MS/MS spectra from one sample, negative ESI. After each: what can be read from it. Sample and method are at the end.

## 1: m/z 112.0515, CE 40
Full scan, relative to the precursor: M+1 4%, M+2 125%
68.0016 23 C2N2O-•
79.0296 8
112.0516 999 C4H6N3O- (precursor)
Likely formula C4H7N3O ([M-H]-, ion C4H6N3O-). A better scan would help confirm this. RT 16.4 min.

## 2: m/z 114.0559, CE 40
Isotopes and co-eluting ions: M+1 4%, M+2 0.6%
68.0504 20 C4H6N- (CH2O2 lost)
106.7803 10
114.0560 999 C5H8NO2- (precursor)
Ion formula C5H8NO2-; adduct and structure open. A better scan would help confirm this. RT 16.4 min.

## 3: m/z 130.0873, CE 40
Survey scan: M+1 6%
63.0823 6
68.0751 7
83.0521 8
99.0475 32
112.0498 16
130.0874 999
Ion formula C6H12NO2-; adduct and structure open. RT 16.4 min.

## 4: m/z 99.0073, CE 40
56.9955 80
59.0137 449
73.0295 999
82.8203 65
Tentative composition C4H3O3-. Much of the strong signal is not assigned to this ion. RT 16.4 min.

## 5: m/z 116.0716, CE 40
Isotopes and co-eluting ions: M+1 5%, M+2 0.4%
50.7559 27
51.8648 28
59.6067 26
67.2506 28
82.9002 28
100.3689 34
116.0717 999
Ion formula C5H10NO2-; adduct and structure open. A better scan would help confirm this. RT 16.4 min.

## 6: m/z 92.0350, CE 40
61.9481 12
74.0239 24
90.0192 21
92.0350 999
Tentative composition C2H6NO3-. RT 16.7 min.

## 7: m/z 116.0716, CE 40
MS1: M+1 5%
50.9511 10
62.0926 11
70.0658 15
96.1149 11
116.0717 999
Ion formula C5H10NO2-; adduct and structure open. RT 16.6 min.

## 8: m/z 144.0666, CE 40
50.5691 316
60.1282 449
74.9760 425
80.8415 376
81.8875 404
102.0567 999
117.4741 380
Likely formula C6H11NO3 ([M-H]-, ion C6H10NO3-). Much of the strong signal is not assigned to this ion. The spectrum may be mixed. RT 16.3 min.

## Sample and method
Species: Mus musculus
Instrument: Thermo Q Exactive Orbitrap
Study design: Mouse embryonic stem cell derived eye organoids were analysed by LC-MS/MS without isotopic labeling to document the natural abundance of isotopic carbons in metabolites. Three biologically independent samples were collected with no treatment.
Extract: 80% methanol
Treatment: none (no isotopic labeling)
Genotype: wild type
Material: embryonic stem cell derived eye organoids
Strain: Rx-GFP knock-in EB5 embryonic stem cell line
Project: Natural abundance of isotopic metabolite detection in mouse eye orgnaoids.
